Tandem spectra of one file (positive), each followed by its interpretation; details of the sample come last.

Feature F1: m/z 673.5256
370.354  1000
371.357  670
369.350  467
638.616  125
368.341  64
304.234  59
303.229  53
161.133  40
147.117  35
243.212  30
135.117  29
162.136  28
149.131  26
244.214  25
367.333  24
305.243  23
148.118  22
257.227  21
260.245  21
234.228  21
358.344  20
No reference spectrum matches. Ranked ion formulas (unconfirmed): C37H74N2O6P+ (score 0.30, explains 86%). It comes off at 9.2 min.

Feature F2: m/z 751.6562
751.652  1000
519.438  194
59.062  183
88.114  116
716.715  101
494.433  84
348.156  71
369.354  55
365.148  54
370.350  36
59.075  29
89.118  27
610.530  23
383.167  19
Best ion formula, uncertain: C45H87N2O6+. This ion alone may not settle the call. It comes off at 9.2 min.

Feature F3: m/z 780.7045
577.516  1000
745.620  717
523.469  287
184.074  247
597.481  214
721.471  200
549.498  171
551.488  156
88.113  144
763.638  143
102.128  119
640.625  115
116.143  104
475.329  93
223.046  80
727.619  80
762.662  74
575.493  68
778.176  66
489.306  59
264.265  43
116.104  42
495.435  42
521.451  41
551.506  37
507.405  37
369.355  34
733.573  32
Best ion formula, uncertain: C48H94NO6+. It comes off at 9.2 min.

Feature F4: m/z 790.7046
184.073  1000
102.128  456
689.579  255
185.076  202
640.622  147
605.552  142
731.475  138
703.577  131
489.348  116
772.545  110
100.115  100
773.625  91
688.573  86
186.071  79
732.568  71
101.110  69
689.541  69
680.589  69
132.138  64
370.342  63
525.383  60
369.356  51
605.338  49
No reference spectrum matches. No formula scored well. Small ions: 132.138 C7H18NO+, 102.128 C6H16N+. It comes off at 9.2 min.

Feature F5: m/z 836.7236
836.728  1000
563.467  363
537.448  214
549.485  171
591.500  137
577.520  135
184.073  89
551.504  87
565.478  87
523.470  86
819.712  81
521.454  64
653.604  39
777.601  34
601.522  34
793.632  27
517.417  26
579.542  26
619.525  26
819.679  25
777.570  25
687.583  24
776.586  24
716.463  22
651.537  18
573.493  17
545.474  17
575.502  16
Ion C51H98NO7+, likely [M+NH4]+ of C51H94O7; structure open. Class: Glycerolipids. It comes off at 9.2 min.

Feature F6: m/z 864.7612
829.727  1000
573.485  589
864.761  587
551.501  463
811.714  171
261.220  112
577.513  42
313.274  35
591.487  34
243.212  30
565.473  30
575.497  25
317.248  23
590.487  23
Ion C53H102NO7+, likely [M+NH4]+ of C53H98O7; structure open. Class: Glycerolipids. It comes off at 9.2 min.

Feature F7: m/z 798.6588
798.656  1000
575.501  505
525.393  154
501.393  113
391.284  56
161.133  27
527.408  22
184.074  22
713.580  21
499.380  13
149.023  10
Best ion formula, uncertain: C50H88NO6+. It comes off at 9.3 min.

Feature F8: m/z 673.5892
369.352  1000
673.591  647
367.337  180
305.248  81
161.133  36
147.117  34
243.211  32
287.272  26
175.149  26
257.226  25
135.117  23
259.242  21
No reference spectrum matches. Ranked ion formulas (unconfirmed): C47H77O2+ (score 0.74, explains 94%). If right, neutral C47H76O2, [M+H]+. It comes off at 9.3 min.

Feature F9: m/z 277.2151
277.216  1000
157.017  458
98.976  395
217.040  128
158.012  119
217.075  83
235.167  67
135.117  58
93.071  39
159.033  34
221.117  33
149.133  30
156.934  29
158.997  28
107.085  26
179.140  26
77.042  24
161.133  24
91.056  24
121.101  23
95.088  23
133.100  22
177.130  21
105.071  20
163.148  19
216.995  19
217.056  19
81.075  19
Best ion formula, uncertain: C18H29O2+. This ion alone may not settle the call. Some main peaks are unassigned, so the spectrum may be mixed. It comes off at 9.4 min.

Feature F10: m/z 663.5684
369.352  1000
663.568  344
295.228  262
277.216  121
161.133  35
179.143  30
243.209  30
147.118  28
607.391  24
Ion C45H75O3+, likely [M+H]+ of C45H74O3; structure open. Class: Steroids and steroid derivatives. It comes off at 9.4 min.
Candidates for C45H74O3 [M+H]+, with the chance of each: CCCCCc1oc(CCCCCCC(=O)OC2CCC3(C)C(=CCC4C3CCC3(C)C(C(C)CCCC(C)C)CCC43)C2)c(C)c1C 0.14; not listed 0.86

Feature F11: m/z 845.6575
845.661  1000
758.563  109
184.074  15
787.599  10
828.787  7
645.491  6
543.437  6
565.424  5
Composition C53H90NaO6+; not identified further. This ion alone may not settle the call. It comes off at 9.6 min.

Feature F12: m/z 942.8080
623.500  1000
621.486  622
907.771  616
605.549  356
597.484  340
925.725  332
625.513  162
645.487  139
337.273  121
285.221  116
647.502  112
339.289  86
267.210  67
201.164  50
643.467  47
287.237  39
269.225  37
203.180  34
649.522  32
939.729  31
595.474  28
Best ion formula, uncertain: C59H108NO7+. This scan alone may not settle the call. It comes off at 9.7 min.

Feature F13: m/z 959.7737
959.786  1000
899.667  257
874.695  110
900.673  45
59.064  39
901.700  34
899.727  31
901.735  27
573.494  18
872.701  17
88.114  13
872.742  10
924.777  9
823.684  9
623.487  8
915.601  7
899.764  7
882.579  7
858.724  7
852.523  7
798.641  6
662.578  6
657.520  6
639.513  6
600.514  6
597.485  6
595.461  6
Best ion formula, uncertain: C61H103N2O6+. This ion alone may not settle the call. It comes off at 9.8 min.

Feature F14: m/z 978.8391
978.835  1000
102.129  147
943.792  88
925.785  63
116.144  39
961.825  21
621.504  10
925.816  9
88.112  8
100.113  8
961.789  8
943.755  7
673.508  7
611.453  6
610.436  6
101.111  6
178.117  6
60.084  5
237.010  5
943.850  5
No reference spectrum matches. No formula scored well. Small ions: 116.144 C7H18N+, 102.129 C6H16N+, 88.112 C5H14N+. It comes off at 9.9 min.

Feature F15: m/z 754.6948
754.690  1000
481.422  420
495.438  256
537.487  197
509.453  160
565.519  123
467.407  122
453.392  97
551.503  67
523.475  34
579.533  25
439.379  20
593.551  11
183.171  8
Composition C46H92NO6+; not identified further. Class: Glycerolipids. It comes off at 9.9 min.

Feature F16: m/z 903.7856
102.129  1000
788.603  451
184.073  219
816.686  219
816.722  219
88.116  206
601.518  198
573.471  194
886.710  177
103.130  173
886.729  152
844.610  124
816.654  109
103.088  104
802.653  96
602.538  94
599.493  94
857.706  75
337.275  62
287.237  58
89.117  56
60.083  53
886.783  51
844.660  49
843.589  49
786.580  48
A weak lead: PC O-44:1, C52H104NO7P, [M+NH4]+. It comes off at 9.9 min.

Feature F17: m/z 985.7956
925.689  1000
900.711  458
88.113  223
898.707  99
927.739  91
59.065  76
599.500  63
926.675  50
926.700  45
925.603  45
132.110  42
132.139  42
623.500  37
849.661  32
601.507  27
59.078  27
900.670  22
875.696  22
Best ion formula, uncertain: C63H105N2O6+. This ion alone may not settle the call. It comes off at 9.9 min.

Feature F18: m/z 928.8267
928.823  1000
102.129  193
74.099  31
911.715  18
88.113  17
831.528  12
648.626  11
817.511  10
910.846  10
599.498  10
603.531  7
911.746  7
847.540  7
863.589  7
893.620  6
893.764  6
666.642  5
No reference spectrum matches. No formula scored well. Small ions: 102.129 C6H16N+, 88.113 C5H14N+. It comes off at 10.0 min.

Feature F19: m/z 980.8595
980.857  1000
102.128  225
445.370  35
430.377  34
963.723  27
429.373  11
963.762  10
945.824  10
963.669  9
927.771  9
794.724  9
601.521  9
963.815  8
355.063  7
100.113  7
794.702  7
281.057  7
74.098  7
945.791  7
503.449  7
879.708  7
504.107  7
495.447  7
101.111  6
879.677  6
Best ion formula, uncertain: C63H114NO6+. This spectrum alone may not be enough to confirm it. It comes off at 10.1 min.

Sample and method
Run type: pooled QC
Method: positive mode
Study: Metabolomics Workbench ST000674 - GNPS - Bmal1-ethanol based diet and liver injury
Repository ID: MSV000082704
